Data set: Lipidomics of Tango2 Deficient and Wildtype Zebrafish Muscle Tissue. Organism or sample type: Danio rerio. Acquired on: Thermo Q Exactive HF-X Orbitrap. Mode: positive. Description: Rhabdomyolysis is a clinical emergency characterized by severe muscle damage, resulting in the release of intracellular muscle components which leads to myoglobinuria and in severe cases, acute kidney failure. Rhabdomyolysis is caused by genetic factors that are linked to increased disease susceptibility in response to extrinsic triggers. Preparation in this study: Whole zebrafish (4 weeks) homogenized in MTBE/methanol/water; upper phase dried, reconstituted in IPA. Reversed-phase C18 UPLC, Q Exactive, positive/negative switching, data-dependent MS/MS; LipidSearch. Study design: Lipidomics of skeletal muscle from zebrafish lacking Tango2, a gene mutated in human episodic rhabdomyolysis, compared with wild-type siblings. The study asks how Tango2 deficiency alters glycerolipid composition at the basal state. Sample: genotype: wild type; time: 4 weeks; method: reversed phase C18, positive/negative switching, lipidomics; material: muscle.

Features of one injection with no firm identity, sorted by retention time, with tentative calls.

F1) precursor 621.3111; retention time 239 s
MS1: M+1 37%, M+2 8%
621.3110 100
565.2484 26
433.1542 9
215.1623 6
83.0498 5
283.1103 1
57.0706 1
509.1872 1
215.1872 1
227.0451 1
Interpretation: Ion formula probably C33H51O7P2+. A better scan would help confirm this.
Peak assignments: 621.3110: precursor; 565.2484: C29H43O7P2+ (C4H8 lost); 433.1542: C19H31O7P2+ (C14H20 lost); 283.1103: C14H20O4P+; 83.0498: C5H7O+

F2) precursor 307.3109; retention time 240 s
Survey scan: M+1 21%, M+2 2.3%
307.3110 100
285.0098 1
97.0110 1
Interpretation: Reads as siloxane background ion.

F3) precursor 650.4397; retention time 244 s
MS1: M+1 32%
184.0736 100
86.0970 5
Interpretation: Ion formula probably C33H65NO9P+.
Peak assignments: 184.0736: C5H15NO4P+; 86.0970: C5H12N+

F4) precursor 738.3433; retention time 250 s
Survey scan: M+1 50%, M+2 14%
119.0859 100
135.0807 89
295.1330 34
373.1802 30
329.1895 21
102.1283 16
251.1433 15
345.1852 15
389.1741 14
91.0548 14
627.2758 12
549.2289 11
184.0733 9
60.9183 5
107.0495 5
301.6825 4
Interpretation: C47H48NO7+; most likely C47H44O7 as [M+NH4]+. No structure assigned.
Ranked candidates for C47H44O7 [M+NH4]+: CC(C)(c1ccccc1)c1ccc(OC(=O)Oc2ccc(C(C)(C)c3ccc(OC(=O)Oc4ccc(C(C)(C)c5ccc(O)cc5)cc4)cc3)cc2)cc1 (in silico) 12%; something else 88%
Peak assignments: 627.2758: C41H39O6+ (C6H9NO lost); 549.2289: C35H33O6+ (C12H15NO lost); 373.1802: C25H25O3+; 345.1852: C24H25O2+; 295.1330: C19H19O3+; 251.1433: C18H19O+; 135.0807: C9H11O+; 119.0859: C9H11+; 107.0495: C7H7O+; 91.0548: C7H7+

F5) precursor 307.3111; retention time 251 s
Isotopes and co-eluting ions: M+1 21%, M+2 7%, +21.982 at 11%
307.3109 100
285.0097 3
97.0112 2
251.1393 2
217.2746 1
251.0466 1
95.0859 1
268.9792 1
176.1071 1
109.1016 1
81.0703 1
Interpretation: Reads as siloxane background ion. A better scan would help confirm this.

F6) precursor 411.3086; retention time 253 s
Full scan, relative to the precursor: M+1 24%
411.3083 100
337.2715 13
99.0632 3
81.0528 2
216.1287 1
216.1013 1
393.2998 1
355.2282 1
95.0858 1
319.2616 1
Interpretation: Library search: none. Formula: undetermined.

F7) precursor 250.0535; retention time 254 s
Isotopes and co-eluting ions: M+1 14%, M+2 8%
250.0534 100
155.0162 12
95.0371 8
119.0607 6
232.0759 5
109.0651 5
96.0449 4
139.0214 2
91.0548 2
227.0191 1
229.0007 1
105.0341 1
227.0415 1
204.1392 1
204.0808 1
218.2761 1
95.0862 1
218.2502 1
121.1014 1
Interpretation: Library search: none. Formula: undetermined. Small ions: 109.0651 C7H9O+, 96.0449 C5H6NO+, 91.0548 C7H7+. Commonly read as 91.0548 (benzyl or tropylium), though other structures fit.

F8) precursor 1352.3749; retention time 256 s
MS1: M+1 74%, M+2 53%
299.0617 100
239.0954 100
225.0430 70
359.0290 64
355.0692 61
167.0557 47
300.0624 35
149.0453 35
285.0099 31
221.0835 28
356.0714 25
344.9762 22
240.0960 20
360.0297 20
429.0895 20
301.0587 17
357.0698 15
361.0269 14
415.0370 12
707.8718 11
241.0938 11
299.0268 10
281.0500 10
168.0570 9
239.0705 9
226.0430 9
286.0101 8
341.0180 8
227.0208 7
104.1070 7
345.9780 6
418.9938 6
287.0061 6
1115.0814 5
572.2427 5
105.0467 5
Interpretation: Reads as siloxane background ion.

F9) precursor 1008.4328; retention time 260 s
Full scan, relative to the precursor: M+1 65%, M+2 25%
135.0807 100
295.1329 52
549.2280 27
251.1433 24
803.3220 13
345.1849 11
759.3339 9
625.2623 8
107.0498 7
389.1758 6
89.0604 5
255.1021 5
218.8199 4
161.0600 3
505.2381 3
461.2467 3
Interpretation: [M+NH4]+ of C63H58O11; best candidate, uncertain: CC(C)(c1ccc(O)cc1)c1ccc(OC(=O)Oc2ccc(C(C)(C)c3ccc(OC(=O)Oc4ccc(C(C)(C)c5ccc(OC(=O)Oc6ccc(C(C)(C)c7ccc(O)cc7)cc6)cc5)cc4)cc3)cc2)cc1.
Ranked candidates for C63H58O11 [M+NH4]+: CC(C)(c1ccc(O)cc1)c1ccc(OC(=O)Oc2ccc(C(C)(C)c3ccc(OC(=O)Oc4ccc(C(C)(C)c5ccc(OC(=O)Oc6ccc(C(C)(C)c7ccc(O)cc7)cc6)cc5)cc4)cc3)cc2)cc1 64%; something else 36%
Peak assignments: 803.3220: C51H47O9+; 759.3339: C50H47O7+; 625.2623: C41H37O6+; 389.1758: C25H25O4+; 345.1849: C24H25O2+; 295.1329: C19H19O3+; 255.1021: C16H15O3+; 251.1433: C18H19O+; 135.0807: C9H11O+; 107.0498: C7H7O+

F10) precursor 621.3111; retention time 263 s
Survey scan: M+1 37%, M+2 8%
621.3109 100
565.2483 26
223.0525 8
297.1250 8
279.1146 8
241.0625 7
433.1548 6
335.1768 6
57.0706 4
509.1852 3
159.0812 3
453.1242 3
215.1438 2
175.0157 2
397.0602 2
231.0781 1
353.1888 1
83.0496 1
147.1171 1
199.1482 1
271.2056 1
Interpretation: C33H51O7P2+; most likely C33H50O7P2 as [M+H]+. No structure assigned.
Ranked candidates for C33H50O7P2 [M+H]+: CC(C)(C)c1ccc(OP2OCC3(CO2)COP(=O)(Oc2ccc(C(C)(C)C)cc2C(C)(C)C)OC3)c(C(C)(C)C)c1 11%; CC(C)(C)c1ccc(OP2(=O)OCC3(CO2)COP(=O)(c2ccc(C(C)(C)C)cc2C(C)(C)C)OC3)c(C(C)(C)C)c1 (in silico) 3%; something else 86%
Peak assignments: 621.3109: precursor; 565.2483: C29H43O7P2+ (C4H8 lost); 453.1242: C21H27O7P2+ (C12H24 lost); 433.1548: C19H31O7P2+ (C14H20 lost); 397.0602: C17H19O7P2+; 353.1888: C19H30O4P+; 335.1768: C12H33O6P2+; 279.1146: C15H20O3P+; 241.0625: C11H14O4P+; 231.0781: C10H16O4P+; 223.0525: C11H12O3P+; 215.1438: C15H19O+; 175.0157: C6H8O4P+; 159.0812: C11H11O+; 57.0706: C4H9+

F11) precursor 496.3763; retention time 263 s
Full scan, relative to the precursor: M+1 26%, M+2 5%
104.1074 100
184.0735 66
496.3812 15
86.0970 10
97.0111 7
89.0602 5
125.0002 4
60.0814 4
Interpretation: Likely the lipid LPC O-17:0 (C25H54NO6P, [M+H]+).
Peak assignments: 496.3812: precursor; 184.0735: C5H15NO4P+; 125.0002: C2H6O4P+; 104.1074: C5H14NO+; 86.0970: C5H12N+

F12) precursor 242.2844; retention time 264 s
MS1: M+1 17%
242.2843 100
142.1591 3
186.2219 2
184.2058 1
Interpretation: [M]+ of C16H36N; best candidate, uncertain: Tetrabutylammonium, CCCC[N+](CCCC)(CCCC)CCCC.
Ranked candidates for C16H36N [M]+: Tetrabutylammonium, CCCC[N+](CCCC)(CCCC)CCCC 54%; something else 46%
Peak assignments: 242.2843: precursor; 186.2219: C12H28N+ (C4H8 lost); 184.2058: C12H26N+ (C4H10 lost); 142.1591: C9H20N+ (C7H16 lost)

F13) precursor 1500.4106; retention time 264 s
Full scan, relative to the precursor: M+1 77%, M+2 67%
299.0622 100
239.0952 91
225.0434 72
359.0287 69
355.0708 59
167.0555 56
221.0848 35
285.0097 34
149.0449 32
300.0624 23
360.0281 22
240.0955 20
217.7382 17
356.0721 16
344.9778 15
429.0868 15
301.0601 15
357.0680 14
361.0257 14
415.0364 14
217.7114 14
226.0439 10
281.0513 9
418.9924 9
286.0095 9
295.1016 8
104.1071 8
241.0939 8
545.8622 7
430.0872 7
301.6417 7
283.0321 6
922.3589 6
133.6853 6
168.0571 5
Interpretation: Reads as siloxane background ion.

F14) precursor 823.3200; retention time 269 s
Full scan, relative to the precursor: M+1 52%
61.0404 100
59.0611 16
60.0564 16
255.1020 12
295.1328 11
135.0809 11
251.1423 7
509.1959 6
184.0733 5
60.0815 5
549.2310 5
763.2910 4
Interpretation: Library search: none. Formula: undetermined. Small ions: 135.0809 C9H11O+, 59.0611 C2H7N2+.

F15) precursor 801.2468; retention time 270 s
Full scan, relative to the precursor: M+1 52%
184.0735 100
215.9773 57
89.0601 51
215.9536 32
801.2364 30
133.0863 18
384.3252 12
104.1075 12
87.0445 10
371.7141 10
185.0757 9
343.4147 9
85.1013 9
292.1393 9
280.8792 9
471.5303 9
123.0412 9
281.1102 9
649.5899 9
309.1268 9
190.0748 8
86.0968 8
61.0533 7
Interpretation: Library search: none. Formula: undetermined. Small ions: 133.0863 C6H13O3+, 104.1075 C5H14NO+, 89.0601 C4H9O2+, 87.0445 C4H7O2+, 86.0968 C5H12N+, 85.1013 C6H13+. Commonly read as 133.0863 (polyethylene glycol unit), 89.0601 (polyethylene glycol unit), though other structures fit.

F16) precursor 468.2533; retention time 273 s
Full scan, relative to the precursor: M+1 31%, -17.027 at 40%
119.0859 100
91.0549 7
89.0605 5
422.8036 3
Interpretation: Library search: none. Candidate ion formulas, none certain: C31H34NO3+, score 0.75; C23H38N3O5S+, score 0.11. If right, neutral C31H33NO3, [M+H]+. If C31H34NO3+: main product ions: 119.0859 C9H11+, 91.0549 C7H7+.
